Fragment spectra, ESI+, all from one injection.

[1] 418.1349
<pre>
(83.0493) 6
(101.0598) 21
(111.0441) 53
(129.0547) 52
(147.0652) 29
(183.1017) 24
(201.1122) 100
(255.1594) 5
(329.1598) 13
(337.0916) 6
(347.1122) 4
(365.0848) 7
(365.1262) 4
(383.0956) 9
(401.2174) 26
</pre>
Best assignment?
Tentative composition C17H24NO11+. Retention time: 77 s.
Peak formulas, by exact mass: 83.0493 = C5H7O+; 101.0598 = C5H9O2+; 111.0441 = C6H7O2+; 129.0547 = C6H9O3+; 147.0652 = C6H11O4+; 183.1017 = C10H15O3+; 201.1122 = C10H17O4+; 255.1594 = C14H23O4+ (C3HNO7 lost); 337.0916 = C16H17O8+ (CH7NO3 lost)

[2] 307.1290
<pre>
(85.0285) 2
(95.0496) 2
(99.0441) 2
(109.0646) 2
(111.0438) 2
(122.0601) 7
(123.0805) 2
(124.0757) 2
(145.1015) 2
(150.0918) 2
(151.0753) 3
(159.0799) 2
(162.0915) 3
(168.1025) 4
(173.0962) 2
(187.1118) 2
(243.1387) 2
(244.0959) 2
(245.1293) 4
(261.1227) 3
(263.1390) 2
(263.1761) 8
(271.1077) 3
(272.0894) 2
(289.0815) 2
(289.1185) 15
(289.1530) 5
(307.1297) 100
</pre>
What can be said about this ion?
Tentative composition C15H19N2O5+. Retention time: 80 s.
Peak formulas, by exact mass: 85.0285 = C4H5O2+; 95.0496 = C6H7O+; 99.0441 = C5H7O2+; 109.0646 = C7H9O+ (C8H10N2O4 lost); 111.0438 = C6H7O2+ (C9H12N2O3 lost); 122.0601 = C7H8NO+ (C8H11NO4 lost); 123.0805 = C8H11O+ (C7H8N2O4 lost); 124.0757 = C7H10NO+ (C8H9NO4 lost); 145.1015 = C11H13+ (C4H6N2O5 lost); 150.0918 = C9H12NO+ (C6H7NO4 lost); 151.0753 = C9H11O2+ (C6H8N2O3 lost); 159.0799 = C11H11O+ (C4H8N2O4 lost); 162.0915 = C10H12NO+ (C5H7NO4 lost); 168.1025 = C9H14NO2+ (C6H5NO3 lost); 173.0962 = C12H13O+ (C3H6N2O4 lost); 187.1118 = C13H15O+ (C2H4N2O4 lost); 245.1293 = C14H17N2O2+ (CH2O3 lost); 261.1227 = C14H17N2O3+ (CH2O2 lost); 263.1390 = C14H19N2O3+ (CO2 lost); 271.1077 = C15H15N2O3+ (2 H2O lost); 289.1185 = C15H17N2O4+ (H2O lost); 307.1297 = precursor

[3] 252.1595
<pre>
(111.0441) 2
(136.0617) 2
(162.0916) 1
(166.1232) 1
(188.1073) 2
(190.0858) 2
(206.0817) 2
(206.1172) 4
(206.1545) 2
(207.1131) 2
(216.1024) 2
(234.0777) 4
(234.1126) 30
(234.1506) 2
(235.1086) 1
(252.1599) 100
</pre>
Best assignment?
Tentative composition C14H22NO3+. Retention time: 80 s.

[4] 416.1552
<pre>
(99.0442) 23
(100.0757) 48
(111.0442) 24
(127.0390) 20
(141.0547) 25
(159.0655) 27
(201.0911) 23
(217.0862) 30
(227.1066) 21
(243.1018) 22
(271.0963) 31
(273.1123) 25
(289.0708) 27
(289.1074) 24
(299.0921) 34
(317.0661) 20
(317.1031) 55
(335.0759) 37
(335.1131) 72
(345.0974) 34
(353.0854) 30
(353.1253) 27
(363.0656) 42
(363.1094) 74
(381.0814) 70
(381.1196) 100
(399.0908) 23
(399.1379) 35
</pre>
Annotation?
Ion formula C18H26NO10+; adduct and structure open. Retention time: 82 s.
Peak formulas, by exact mass: 99.0442 = C5H7O2+; 111.0442 = C6H7O2+; 127.0390 = C6H7O3+; 141.0547 = C7H9O3+; 159.0655 = C7H11O4+; 201.0911 = C13H13O2+; 217.0862 = C13H13O3+ (C5H13NO7 lost); 227.1066 = C15H15O2+ (C3H11NO8 lost); 243.1018 = C15H15O3+ (C3H11NO7 lost); 271.0963 = C16H15O4+ (C2H11NO6 lost); 273.1123 = C16H17O4+ (C2H9NO6 lost); 289.0708 = C15H13O6+ (C3H13NO4 lost); 289.1074 = C16H17O5+ (C2H9NO5 lost); 299.0921 = C17H15O5+ (CH11NO5 lost); 317.0661 = C16H13O7+ (C2H13NO3 lost); 317.1031 = C17H17O6+ (CH9NO4 lost); 335.0759 = C16H15O8+ (C2H11NO2 lost); 335.1131 = C17H19O7+ (CH7NO3 lost); 345.0974 = C18H17O7+ (H9NO3 lost)

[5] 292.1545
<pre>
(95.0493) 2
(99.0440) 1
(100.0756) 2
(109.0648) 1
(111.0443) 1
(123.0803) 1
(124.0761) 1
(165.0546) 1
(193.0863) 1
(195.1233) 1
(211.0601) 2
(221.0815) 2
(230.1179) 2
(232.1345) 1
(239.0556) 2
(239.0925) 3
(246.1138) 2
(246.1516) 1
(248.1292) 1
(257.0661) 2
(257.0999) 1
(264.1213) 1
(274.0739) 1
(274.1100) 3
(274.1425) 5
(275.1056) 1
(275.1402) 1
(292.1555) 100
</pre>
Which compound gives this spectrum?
C16H22NO4+; most likely C16H21NO4 as [M+H]+. No structure assigned. Retention time: 83 s.

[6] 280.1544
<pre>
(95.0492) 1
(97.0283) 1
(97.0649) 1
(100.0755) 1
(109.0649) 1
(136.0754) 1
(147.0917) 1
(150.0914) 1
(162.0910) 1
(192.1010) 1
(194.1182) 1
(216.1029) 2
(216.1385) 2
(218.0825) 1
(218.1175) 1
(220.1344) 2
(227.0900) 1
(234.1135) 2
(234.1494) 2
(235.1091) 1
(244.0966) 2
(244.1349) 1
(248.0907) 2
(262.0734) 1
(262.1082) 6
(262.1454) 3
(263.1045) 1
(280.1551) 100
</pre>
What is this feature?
Tentative composition C15H22NO4+. Retention time: 84 s.
Peak formulas, by exact mass: 95.0492 = C6H7O+ (C9H15NO3 lost); 97.0283 = C5H5O2+ (C10H17NO2 lost); 97.0649 = C6H9O+ (C9H13NO3 lost); 100.0755 = C5H10NO+ (C10H12O3 lost); 109.0649 = C7H9O+ (C8H13NO3 lost); 136.0754 = C8H10NO+ (C7H12O3 lost); 150.0914 = C9H12NO+ (C6H10O3 lost); 162.0910 = C10H12NO+ (C5H10O3 lost); 192.1010 = C11H14NO2+ (C4H8O2 lost); 194.1182 = C11H16NO2+ (C4H6O2 lost); 216.1029 = C13H14NO2+ (C2H8O2 lost); 216.1385 = C14H18NO+ (CH2O2 + H2O lost); 218.1175 = C13H16NO2+ (C2H6O2 lost); 234.1135 = C13H16NO3+ (C2H6O lost); 234.1494 = C14H20NO2+ (CH2O2 lost); 280.1551 = precursor

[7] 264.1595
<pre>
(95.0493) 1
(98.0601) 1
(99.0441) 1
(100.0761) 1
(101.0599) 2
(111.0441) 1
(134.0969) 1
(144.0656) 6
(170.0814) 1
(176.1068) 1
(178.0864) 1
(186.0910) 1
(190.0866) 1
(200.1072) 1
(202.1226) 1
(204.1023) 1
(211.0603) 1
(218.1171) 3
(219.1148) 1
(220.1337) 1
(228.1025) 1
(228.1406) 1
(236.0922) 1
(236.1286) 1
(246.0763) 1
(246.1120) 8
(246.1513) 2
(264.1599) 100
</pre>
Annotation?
Tentative composition C15H22NO3+. Retention time: 85 s.
Peak formulas, by exact mass: 95.0493 = C6H7O+ (C9H15NO2 lost); 98.0601 = C5H8NO+ (C10H14O2 lost); 99.0441 = C5H7O2+ (C10H15NO lost); 100.0761 = C5H10NO+ (C10H12O2 lost); 101.0599 = C5H9O2+ (C10H13NO lost); 111.0441 = C6H7O2+ (C9H15NO lost); 134.0969 = C9H12N+ (C6H10O3 lost); 144.0656 = C6H10NO3+ (C9H12 lost); 170.0814 = C8H12NO3+ (C7H10 lost); 176.1068 = C11H14NO+ (C4H8O2 lost); 178.0864 = C10H12NO2+ (C5H10O lost); 186.0910 = C12H12NO+ (C3H10O2 lost); 190.0866 = C11H12NO2+ (C4H10O lost); 200.1072 = C13H14NO+ (C2H8O2 lost); 202.1226 = C13H16NO+ (C2H6O2 lost); 204.1023 = C12H14NO2+ (C3H8O lost); 218.1171 = C13H16NO2+ (C2H6O lost); 220.1337 = C13H18NO2+ (C2H4O lost); 236.1286 = C13H18NO3+ (C2H4 lost); 264.1599 = precursor

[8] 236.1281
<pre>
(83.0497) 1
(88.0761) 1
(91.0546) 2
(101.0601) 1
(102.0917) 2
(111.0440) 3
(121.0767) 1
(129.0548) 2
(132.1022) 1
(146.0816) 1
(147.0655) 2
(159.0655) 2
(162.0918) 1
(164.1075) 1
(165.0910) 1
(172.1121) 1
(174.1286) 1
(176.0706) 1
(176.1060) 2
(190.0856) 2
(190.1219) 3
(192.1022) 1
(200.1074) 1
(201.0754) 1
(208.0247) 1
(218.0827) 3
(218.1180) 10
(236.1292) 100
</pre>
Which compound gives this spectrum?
C13H18NO3+; most likely C13H17NO3 as [M+H]+. No structure assigned. Retention time: 86 s.
Peak formulas, by exact mass: 83.0497 = C5H7O+ (C8H11NO2 lost); 88.0761 = C4H10NO+ (C9H8O2 lost); 91.0546 = C7H7+ (C6H11NO3 lost); 101.0601 = C5H9O2+ (C8H9NO lost); 102.0917 = C5H12NO+ (C8H6O2 lost); 111.0440 = C6H7O2+ (C7H11NO lost); 129.0548 = C6H9O3+ (C7H9N lost); 132.1022 = C6H14NO2+ (C7H4O lost); 146.0816 = C6H12NO3+ (C7H6 lost); 162.0918 = C10H12NO+ (C3H6O2 lost); 164.1075 = C10H14NO+ (C3H4O2 lost); 165.0910 = C10H13O2+ (C3H5NO lost); 172.1121 = C12H14N+ (CH2O2 + H2O lost); 174.1286 = C12H16N+ (CH2O3 lost); 176.0706 = C10H10NO2+ (C3H8O lost); 190.0856 = C11H12NO2+ (C2H6O lost); 190.1219 = C12H16NO+ (CH2O2 lost); 192.1022 = C11H14NO2+ (C2H4O lost); 200.1074 = C13H14NO+ (2 H2O lost); 218.1180 = C13H16NO2+ (H2O lost); 236.1292 = precursor

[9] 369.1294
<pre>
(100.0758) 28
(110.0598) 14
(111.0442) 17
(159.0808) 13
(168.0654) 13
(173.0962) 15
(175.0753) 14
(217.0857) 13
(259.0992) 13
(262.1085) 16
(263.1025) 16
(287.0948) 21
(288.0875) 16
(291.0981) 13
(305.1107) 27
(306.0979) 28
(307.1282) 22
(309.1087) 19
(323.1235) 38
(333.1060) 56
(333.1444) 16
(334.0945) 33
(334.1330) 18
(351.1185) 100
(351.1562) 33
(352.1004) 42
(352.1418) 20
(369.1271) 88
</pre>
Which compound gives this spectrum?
Mass differences fit H2O to 351.1185, CH2O2 to 323.1235, C2H4O2 to 309.1087. By mass alone: 168.0654 C8H10NO3+, 111.0442 C6H7O2+, 110.0598 C6H8NO+, 100.0758 C5H10NO+. No formula scored well. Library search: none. Retention time: 88 s.

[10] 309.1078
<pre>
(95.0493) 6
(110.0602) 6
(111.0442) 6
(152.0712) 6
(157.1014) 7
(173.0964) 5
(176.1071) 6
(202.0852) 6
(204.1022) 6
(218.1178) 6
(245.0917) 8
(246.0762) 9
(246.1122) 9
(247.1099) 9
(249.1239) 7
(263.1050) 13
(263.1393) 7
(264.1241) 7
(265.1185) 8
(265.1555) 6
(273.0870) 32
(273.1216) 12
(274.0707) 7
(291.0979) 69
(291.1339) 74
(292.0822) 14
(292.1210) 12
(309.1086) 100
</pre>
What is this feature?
Ion formula C14H17N2O6+; adduct and structure open. Retention time: 92 s.
Peak formulas, by exact mass: 95.0493 = C6H7O+; 110.0602 = C6H8NO+ (C8H9NO5 lost); 111.0442 = C6H7O2+ (C8H10N2O4 lost); 152.0712 = C8H10NO2+ (C6H7NO4 lost); 157.1014 = C12H13+ (C2H4N2O6 lost); 173.0964 = C12H13O+ (C2H4N2O5 lost); 176.1071 = C11H14NO+ (C3H3NO5 lost); 204.1022 = C12H14NO2+ (C2H3NO4 lost); 218.1178 = C13H16NO2+ (CHNO4 lost); 245.0917 = C13H13N2O3+ (CH2O2 + H2O lost); 246.0762 = C13H12NO4+ (CH5NO2 lost); 265.1185 = C13H17N2O4+ (CO2 lost); 273.0870 = C14H13N2O4+ (2 H2O lost); 274.0707 = C14H12NO5+ (H2O + NH3 lost); 291.0979 = C14H15N2O5+ (H2O lost); 292.0822 = C14H14NO6+ (NH3 lost); 309.1086 = precursor

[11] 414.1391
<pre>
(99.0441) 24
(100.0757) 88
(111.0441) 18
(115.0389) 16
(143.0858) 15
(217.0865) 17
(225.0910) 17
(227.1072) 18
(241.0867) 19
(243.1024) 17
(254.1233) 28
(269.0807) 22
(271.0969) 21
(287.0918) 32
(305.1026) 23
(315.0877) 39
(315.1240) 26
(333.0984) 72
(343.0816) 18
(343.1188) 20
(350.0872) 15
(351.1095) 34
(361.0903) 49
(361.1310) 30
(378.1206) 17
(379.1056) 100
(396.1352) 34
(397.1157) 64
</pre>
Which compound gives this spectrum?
Ion formula C18H24NO10+; adduct and structure open. Retention time: 95 s.

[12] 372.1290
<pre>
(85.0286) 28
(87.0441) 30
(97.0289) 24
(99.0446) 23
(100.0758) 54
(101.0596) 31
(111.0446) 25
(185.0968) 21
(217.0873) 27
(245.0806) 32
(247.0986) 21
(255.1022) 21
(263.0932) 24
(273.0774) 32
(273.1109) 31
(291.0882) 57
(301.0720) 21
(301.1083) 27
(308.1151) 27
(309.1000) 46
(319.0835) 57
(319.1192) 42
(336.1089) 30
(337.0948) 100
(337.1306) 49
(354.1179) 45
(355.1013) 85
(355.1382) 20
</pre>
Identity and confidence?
Tentative composition C16H22NO9+. This ion alone may not settle the call. Retention time: 97 s.

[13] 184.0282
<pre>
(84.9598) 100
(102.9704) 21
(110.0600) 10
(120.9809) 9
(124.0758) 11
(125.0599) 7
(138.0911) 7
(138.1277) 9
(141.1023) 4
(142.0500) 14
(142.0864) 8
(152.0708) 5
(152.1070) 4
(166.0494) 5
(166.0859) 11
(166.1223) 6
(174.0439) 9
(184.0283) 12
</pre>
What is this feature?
Reads as inorganic or metal-containing ion. A better scan would help confirm this. Retention time: 99 s.

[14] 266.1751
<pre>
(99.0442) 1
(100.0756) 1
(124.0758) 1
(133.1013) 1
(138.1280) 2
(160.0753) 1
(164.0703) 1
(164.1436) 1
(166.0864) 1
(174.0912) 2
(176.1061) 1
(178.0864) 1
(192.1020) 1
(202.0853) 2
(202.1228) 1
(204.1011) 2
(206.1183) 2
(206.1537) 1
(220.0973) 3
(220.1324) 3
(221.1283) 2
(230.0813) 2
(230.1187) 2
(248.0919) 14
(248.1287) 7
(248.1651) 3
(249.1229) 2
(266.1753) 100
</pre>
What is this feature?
Ion formula C15H24NO3+; adduct and structure open. A better scan would help confirm this. Retention time: 100 s.

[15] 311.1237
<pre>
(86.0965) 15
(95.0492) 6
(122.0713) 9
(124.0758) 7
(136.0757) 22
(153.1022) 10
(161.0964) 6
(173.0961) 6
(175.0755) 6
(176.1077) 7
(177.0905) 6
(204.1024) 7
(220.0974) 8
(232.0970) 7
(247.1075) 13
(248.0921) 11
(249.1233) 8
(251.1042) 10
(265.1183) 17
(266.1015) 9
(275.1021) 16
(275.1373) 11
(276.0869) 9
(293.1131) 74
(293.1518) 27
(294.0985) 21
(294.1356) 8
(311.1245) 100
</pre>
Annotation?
C14H19N2O6+; most likely C14H18N2O6 as [M+H]+. No structure assigned. Retention time: 101 s.
Peak formulas, by exact mass: 86.0965 = C5H12N+; 95.0492 = C6H7O+; 124.0758 = C7H10NO+ (C7H9NO5 lost); 136.0757 = C8H10NO+ (C6H9NO5 lost); 153.1022 = C8H13N2O+ (C6H6O5 lost); 161.0964 = C11H13O+ (C3H6N2O5 lost); 173.0961 = C12H13O+ (C2H6N2O5 lost); 175.0755 = C11H11O2+ (C3H8N2O4 lost); 176.1077 = C11H14NO+ (C3H5NO5 lost); 177.0905 = C11H13O2+ (C3H6N2O4 lost); 204.1024 = C12H14NO2+ (C2H5NO4 lost); 220.0974 = C12H14NO3+ (C2H5NO3 lost); 232.0970 = C13H14NO3+ (CH5NO3 lost); 247.1075 = C13H15N2O3+ (CH2O2 + H2O lost); 248.0921 = C13H14NO4+ (CH5NO2 lost); 249.1233 = C13H17N2O3+ (CH2O3 lost); 265.1183 = C13H17N2O4+ (CH2O2 lost); 266.1015 = C13H16NO5+ (CH3NO lost); 275.1021 = C14H15N2O4+ (2 H2O lost); 276.0869 = C14H14NO5+ (H2O + NH3 lost); 293.1131 = C14H17N2O5+ (H2O lost); 311.1245 = precursor

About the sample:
Source given for the study: environmental samples
Mass spectrometer: Q Exactive
Study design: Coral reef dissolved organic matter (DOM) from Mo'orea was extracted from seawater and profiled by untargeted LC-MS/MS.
Method: Q Exactive LC-MS/MS, PPL extract
Material: seawater DOM (PPL extract)
Setting: coral reef, Mo'orea
Study: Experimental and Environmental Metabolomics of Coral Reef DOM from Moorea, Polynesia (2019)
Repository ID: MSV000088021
